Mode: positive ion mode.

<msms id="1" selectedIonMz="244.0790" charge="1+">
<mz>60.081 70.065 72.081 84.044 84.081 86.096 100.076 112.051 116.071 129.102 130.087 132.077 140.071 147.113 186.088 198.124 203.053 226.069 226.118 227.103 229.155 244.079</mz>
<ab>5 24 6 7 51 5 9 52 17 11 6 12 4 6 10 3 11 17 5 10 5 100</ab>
<ann>"C3H10N+" "C4H8N+" "C4H10N+" "C4H6NO+" "C5H10N+" "C5H12N+" "C5H10NO+" "" "C5H10NO2+" "" "C6H12NO2+" "" "C7H10NO2+" "" "" "" "C6H12NaO6+ (loss of C2H3N)" "C8H13NNaO5+ (loss of H2O)" "" "" "" "C8H15NNaO6+ (precursor)"</ann>
</msms>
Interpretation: C8H15NNaO6+; most likely C8H15NO6 as [M+Na]+. No structure assigned. This scan alone may not settle the call. (p = 0.82). Retention 0.3 min.
Ranked candidates for C8H15NO6 [M+Na]+: N-acetylglucosamine, CC(=O)NC1C(O)OC(CO)C(O)C1O, p=0.20; CN(C=O)C1C(O)OC(CO)C(O)C1O, p=0.11; N-Acetyl-D-Mannosamine, CC(=O)NC(C=O)C(O)C(O)C(O)CO, p=0.07; something else, p=0.62

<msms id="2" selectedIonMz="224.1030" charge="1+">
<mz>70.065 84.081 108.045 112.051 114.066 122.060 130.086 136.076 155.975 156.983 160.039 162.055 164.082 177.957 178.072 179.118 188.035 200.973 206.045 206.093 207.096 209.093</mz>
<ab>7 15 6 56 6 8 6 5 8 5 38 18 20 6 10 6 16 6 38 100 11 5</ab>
<ann>"C4H8N+" "C5H10N+" "C6H6NO+" "C4H6N3O+" "C4H8N3O+" "C7H8NO+" "C6H12NO2+ (loss of C4H2N2O)" "C8H10NO+ (loss of C2H4N2O2)" "" "" "C9H6NO2+ (loss of CH8N2O)" "C9H8NO2+ (loss of CH6N2O)" "C8H10N3O+ (loss of C2H4O2)" "" "" "" "" "" "" "C10H12N3O2+ (loss of H2O)" "" ""</ann>
</msms>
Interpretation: Best ion formula, uncertain: C10H14N3O3+. (p = 0.69). Retention 0.4 min.

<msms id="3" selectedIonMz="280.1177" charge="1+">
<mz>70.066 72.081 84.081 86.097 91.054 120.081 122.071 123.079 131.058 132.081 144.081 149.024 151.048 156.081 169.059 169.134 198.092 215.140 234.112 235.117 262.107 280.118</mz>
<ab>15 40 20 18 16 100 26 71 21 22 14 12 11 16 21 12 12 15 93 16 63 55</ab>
<ann>"C4H8N+" "C4H10N+" "C5H10N+" "C5H12N+" "C7H7+" "C8H10N+" "" "" "" "C9H10N+" "C10H10N+" "C8H5O3+" "" "C11H10N+" "" "" "C13H12NO+ (loss of CH6O4)" "" "C13H16NO3+ (loss of CH2O2)" "" "C14H16NO4+ (loss of H2O)" "C14H18NO5+ (precursor)"</ann>
</msms>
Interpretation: Best ion formula, uncertain: C14H18NO5+. (p = 0.56). Retention 0.6 min.

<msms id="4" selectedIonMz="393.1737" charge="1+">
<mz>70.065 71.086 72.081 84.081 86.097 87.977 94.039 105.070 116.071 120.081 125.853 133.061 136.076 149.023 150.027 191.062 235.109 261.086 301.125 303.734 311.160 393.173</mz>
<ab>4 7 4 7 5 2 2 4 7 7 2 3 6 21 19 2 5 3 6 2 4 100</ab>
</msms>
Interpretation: Low-mass fragments fit 136.076 C8H10NO+, 120.081 C8H10N+, 116.071 C5H10NO2+, 105.070 C8H9+, 86.097 C5H12N+, 84.081 C5H10N+, 72.081 C4H10N+, 71.086 C5H11+, 70.065 C4H8N+. Retention 0.6 min.

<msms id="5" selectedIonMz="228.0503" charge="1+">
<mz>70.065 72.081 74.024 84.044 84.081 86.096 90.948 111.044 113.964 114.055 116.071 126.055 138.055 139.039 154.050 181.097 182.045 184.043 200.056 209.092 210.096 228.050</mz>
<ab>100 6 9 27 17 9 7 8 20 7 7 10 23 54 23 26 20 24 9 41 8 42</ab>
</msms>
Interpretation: The ion is C9H10NO6+. Retention 0.6 min.

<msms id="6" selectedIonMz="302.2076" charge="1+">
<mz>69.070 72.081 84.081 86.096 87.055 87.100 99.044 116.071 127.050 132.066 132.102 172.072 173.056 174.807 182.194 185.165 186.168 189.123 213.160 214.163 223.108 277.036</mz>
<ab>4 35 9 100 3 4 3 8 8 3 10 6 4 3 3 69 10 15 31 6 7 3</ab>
<ann>"C5H9+" "C4H10N+" "C5H10N+" "C5H12N+" "" "" "" "C5H10NO2+" "C5H7N2O2+" "" "C6H14NO2+" "C6H10N3O3+" "" "" "" "C10H21N2O+" "" "C8H17N2O3+" "C11H21N2O2+ (loss of C3H7NO2)" "" "" ""</ann>
</msms>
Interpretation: [M+H]+ of C14H27N3O4; a weak lead is Ile-Val-Ala, CCC(C)C(N)C(=O)NC(C(=O)NC(C)C(=O)O)C(C)C or something close to it. (p = 0.50). Retention 0.7 min.
Ranked candidates for C14H27N3O4 [M+H]+: Ile-Val-Ala, CCC(C)C(N)C(=O)NC(C(=O)NC(C)C(=O)O)C(C)C, p=0.24; Val-Ile-Ala, CCC(C)C(NC(=O)C(N)C(C)C)C(=O)NC(C)C(=O)O, p=0.04; Leu-Val-Ala, CC(C)CC(N)C(=O)NC(C(=O)NC(C)C(=O)O)C(C)C, p=0.03; something else, p=0.69

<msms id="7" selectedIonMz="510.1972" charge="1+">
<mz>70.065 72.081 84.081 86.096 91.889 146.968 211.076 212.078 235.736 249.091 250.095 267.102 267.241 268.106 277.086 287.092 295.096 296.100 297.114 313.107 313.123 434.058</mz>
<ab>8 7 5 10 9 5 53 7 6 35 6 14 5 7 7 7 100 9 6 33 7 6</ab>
<ann>"" "" "" "" "" "" "C14H11O2+" "" "" "C17H13O2+" "" "C17H15O3+" "" "" "C18H13O3+" "C16H15O5+" "" "" "" "C18H17O5+" "C22H17O2+" ""</ann>
</msms>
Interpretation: C24H32NO11+; most likely C24H28O11 as [M+NH4]+. No structure assigned. (p = 0.92). Retention 2.4 min.

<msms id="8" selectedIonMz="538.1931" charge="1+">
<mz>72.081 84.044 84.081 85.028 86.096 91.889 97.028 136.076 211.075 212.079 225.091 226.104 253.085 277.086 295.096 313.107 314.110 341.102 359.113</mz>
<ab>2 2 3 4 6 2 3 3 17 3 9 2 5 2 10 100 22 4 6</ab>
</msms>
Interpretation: Low-mass fragments fit 86.096 C5H12N+. Retention 2.5 min.

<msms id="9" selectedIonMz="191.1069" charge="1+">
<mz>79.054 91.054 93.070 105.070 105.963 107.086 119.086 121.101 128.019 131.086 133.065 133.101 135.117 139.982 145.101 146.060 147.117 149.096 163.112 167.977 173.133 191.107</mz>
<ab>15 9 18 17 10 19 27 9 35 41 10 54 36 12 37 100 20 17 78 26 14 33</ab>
<ann>"C6H7+" "C7H7+" "C7H9+ (loss of C5H6O2)" "C8H9+ (loss of C4H6O2)" "" "C8H11+ (loss of C4H4O2)" "C9H11+ (loss of C3H4O2)" "C9H13+ (loss of C3H2O2)" "" "C10H11+ (loss of C2H4O2)" "C9H9O+ (loss of C3H6O)" "C10H13+ (loss of C2H2O2)" "C10H15+ (loss of C2O2)" "" "C11H13+ (loss of CH2O2)" "" "C11H15+ (loss of CO2)" "C10H13O+ (loss of C2H2O)" "C11H15O+ (loss of CO)" "" "" "C12H15O2+ (precursor)"</ann>
</msms>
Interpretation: Best ion formula, uncertain: C12H15O2+. (p = 0.79). Retention 2.6 min.

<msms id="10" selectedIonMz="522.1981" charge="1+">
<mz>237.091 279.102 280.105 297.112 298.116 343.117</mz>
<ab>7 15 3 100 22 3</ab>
<ann>"C16H13O2+" "C18H15O3+" "" "C18H17O4+" "" ""</ann>
</msms>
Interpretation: Best ion formula, uncertain: C25H32NO11+. (p = 0.68). Retention 2.9 min.

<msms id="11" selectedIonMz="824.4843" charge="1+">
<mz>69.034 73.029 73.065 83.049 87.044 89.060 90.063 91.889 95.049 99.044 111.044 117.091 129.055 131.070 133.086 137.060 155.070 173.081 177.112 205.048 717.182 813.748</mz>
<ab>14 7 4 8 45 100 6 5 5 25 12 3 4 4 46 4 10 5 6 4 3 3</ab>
<ann>"C4H5O+" "C3H5O2+" "C4H9O+" "C5H7O+" "C4H7O2+" "C4H9O2+" "" "" "C6H7O+" "C5H7O2+" "C6H7O2+" "" "C6H9O3+" "" "C6H13O3+" "" "C8H11O3+" "C8H13O4+" "C8H17O4+" "" "" ""</ann>
</msms>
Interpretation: Best ion formula, uncertain: C36H74NO19+. (p = 0.59). Retention 3.0 min.
Ranked candidates for C36H70O19 [M+NH4]+: OCCOCCOCCOCCOCCOCCOCCOCCOC1COC2C(OCCOCCOCCOCCOCCOCCOCCO)COC12 (in silico), p=0.09; OCCOCCOCCOCCOCCOCCOCCOCCOCCOC1COC2C(OCCOCCOCCOCCOCCOCCO)COC12 (in silico), p=0.03; something else, p=0.88

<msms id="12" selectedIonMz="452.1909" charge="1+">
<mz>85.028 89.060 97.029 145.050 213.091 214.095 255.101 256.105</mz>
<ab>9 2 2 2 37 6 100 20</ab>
<ann>"C4H5O2+" "" "" "" "C14H13O2+" "" "C16H15O3+" ""</ann>
</msms>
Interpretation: Best ion formula, uncertain: C22H30NO9+. Another ion of the same compound would help confirm this. (p = 0.80). Retention 3.2 min.

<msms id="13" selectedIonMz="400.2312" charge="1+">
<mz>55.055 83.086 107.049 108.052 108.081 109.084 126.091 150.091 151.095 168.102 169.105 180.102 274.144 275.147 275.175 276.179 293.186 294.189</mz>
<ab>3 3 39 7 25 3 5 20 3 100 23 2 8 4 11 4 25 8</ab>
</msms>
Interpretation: C23H31N2O4+; most likely C23H30N2O4 as [M+H]+. No structure assigned. What was isolated is the M+1 isotope of that ion. (p = 0.77). Retention 3.8 min.

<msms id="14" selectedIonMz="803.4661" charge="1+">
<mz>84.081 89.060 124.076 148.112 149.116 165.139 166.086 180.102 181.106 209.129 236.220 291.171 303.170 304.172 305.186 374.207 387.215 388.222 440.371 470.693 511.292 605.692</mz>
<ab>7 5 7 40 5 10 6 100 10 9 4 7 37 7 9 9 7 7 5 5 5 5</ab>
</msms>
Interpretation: Low-mass fragments fit 165.139 C10H17N2+, 148.112 C10H14N+, 124.076 C7H10NO+, 84.081 C5H10N+. Retention 3.9 min.

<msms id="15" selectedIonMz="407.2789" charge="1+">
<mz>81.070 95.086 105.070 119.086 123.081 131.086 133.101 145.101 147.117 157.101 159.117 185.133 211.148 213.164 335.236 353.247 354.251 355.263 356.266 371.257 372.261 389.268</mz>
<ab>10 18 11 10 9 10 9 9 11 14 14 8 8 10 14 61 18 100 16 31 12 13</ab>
<ann>"C6H9+" "C7H11+" "C8H9+" "C9H11+" "C8H11O+" "C10H11+" "C10H13+" "C11H13+" "C11H15+" "C12H13+" "C12H15+" "C14H17+" "C16H19+" "C16H21+" "C24H31O+ (loss of H8O4)" "C24H33O2+ (loss of 3 H2O)" "" "" "" "C24H35O3+ (loss of 2 H2O)" "" "C24H37O4+ (loss of H2O)"</ann>
</msms>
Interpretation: The ion is C24H39O5+. (p = 1.00). Retention 3.9 min.

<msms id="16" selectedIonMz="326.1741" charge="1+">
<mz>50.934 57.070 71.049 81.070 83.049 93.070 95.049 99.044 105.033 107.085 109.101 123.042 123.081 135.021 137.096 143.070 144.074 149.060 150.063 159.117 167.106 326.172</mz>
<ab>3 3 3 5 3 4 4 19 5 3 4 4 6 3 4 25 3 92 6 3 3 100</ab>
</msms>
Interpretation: Low-mass fragments fit 143.070 C7H11O3+, 123.081 C8H11O+, 99.044 C5H7O2+, 81.070 C6H9+. Candidate ion formulas, none certain: C20H24NO3+ (score 0.33, explains 85%); C12H28N3O5S+ (score 0.11, explains 85%). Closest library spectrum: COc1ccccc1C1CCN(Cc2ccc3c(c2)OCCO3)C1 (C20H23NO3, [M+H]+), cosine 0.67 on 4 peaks; too weak to name it. Retention 4.1 min.

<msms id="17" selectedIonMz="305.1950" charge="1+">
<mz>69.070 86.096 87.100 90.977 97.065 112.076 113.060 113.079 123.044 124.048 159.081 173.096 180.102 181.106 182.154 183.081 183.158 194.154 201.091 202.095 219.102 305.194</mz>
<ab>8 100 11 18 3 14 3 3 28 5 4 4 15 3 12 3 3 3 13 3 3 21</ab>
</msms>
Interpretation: Low-mass fragments fit 112.076 C6H10NO+, 86.096 C5H12N+, 69.070 C5H9+. Retention 4.1 min.

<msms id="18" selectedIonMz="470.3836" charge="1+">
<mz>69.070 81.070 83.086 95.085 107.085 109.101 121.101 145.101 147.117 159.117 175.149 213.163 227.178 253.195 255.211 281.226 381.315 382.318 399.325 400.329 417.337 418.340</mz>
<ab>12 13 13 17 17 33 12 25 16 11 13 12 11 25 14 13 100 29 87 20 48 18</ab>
<ann>"C5H9+" "C6H9+" "C6H11+" "C7H11+" "C8H11+" "C8H13+" "C9H13+" "C11H13+" "C11H15+" "C12H15+" "C13H19+" "C16H21+" "" "C19H25+" "C19H27+" "" "C27H41O+ (loss of H11NO4)" "" "C27H43O2+ (loss of H9NO3)" "" "C27H45O3+ (loss of 2 H2O + NH3)" ""</ann>
</msms>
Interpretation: [M+NH4]+ of C27H48O5; a weak lead is 5beta-Bufol, CC(CCCC(C)(O)CO)C1CCC2C3C(O)CC4CC(O)CCC4(C)C3CC(O)C12C or something close to it. Class: Steroids and steroid derivatives. (p = 0.57). Retention 4.4 min.
Ranked candidates for C27H48O5 [M+NH4]+: 5beta-Bufol, CC(CCCC(C)(O)CO)C1CCC2C3C(O)CC4CC(O)CCC4(C)C3CC(O)C12C, p=0.15; Latimerol, CC(CCCC(CO)CO)C1CCC2C3C(O)CC4CC(O)CCC4(C)C3CC(O)C12C, p=0.08; something else, p=0.77

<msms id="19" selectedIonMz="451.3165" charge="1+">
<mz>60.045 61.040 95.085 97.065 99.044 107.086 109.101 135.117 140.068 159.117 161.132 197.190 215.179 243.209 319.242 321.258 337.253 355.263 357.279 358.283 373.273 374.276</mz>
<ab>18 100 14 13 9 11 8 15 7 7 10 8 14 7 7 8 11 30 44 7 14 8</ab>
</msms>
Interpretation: Candidate ion formulas, none certain: C25H43N2O5+ (score 0.84, explains 93%). If C25H43N2O5+: fragment formulas: 373.273 C24H37O3+, 357.279 C24H37O2+, 355.263 C24H35O2+, 337.253 C24H33O+, 321.258 C24H33+, 319.242 C24H31+, 215.179 C16H23+, 197.190 C13H25O+, 161.132 C12H17+, 159.117 C12H15+, 135.117 C10H15+, 109.101 C8H13+, 107.086 C8H11+, 99.044 C5H7O2+, 97.065 C6H9O+, 95.085 C7H11+, 60.045 C2H6NO+. Retention 5.0 min.

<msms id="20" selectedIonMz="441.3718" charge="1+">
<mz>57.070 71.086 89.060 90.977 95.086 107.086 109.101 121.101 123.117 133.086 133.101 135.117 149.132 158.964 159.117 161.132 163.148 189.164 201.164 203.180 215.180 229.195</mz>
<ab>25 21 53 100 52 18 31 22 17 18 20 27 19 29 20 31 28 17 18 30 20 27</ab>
<ann>"C4H9+" "C5H11+" "" "" "C7H11+" "C8H11+" "C8H13+" "C9H13+" "C9H15+" "" "C10H13+" "C10H15+" "C11H17+" "" "C12H15+" "C12H17+" "C12H19+" "C14H21+" "C15H21+" "C15H23+" "C16H23+" "C17H25+"</ann>
</msms>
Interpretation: The ion is C30H49O2+. (p = 1.00). Retention 6.0 min.

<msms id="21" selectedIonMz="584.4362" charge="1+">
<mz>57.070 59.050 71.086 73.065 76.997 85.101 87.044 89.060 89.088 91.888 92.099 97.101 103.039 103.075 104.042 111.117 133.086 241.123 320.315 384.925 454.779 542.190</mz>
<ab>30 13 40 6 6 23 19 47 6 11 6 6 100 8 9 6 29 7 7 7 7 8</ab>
<ann>"C4H9+" "C3H7O+" "C5H11+" "C4H9O+" "" "C6H13+" "C4H7O2+" "C4H9O2+" "" "" "" "C7H13+" "C4H7O3+" "C5H11O2+" "" "C8H15+" "C6H13O3+" "C16H17O2+" "" "" "" ""</ann>
</msms>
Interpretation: [M+NH4]+ of C29H58O10; a weak lead is CCCCCCCCCCCCCOCCOCCOCCOCCOCCOCCOCCOCC(=O)O or something close to it. (p = 0.50). Retention 6.1 min.
Ranked candidates for C29H58O10 [M+NH4]+: CCCCCCCCCCCCCOCCOCCOCCOCCOCCOCCOCCOCC(=O)O, p=0.41; CCCCCCCCCCCCOCCOCCOCCOCCOCCOCCOCCOCC(=O)OC, p=0.05; CCCCCCCCCOCCOCCOCCOCCOCCOCCOCCOCC(=O)OC(C)(C)C (in silico), p=0.04; something else, p=0.50

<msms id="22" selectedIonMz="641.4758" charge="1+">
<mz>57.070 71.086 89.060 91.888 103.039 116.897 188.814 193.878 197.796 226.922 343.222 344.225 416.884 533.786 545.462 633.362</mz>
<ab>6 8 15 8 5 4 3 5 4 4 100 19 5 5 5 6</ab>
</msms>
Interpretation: Low-mass fragments fit 103.039 C4H7O3+, 89.060 C4H9O2+, 71.086 C5H11+, 57.070 C4H9+. Retention 6.1 min.

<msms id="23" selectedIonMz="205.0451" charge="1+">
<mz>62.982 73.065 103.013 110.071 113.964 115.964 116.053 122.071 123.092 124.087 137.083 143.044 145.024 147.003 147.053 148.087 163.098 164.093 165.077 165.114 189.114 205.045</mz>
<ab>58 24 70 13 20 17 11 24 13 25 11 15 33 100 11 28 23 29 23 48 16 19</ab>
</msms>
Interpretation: Precursor loses C2H4O2 to 145.024. Retention 7.1 min.

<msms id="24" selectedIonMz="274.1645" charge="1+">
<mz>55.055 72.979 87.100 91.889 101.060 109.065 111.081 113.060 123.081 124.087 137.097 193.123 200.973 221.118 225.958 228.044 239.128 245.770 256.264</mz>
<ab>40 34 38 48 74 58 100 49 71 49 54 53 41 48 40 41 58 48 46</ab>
<ann>"C4H7+" "" "" "" "C5H9O2+" "C7H9O+" "C7H11O+" "C6H9O2+" "C8H11O+" "" "C9H13O+" "C12H17O2+ (loss of CH7NO3)" "" "C13H17O3+ (loss of 2 H2O + NH3)" "" "" "C13H19O4+ (loss of H2O + NH3)" "" ""</ann>
</msms>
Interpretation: Best ion formula, uncertain: C13H24NO5+. (p = 0.65). Retention 7.1 min.

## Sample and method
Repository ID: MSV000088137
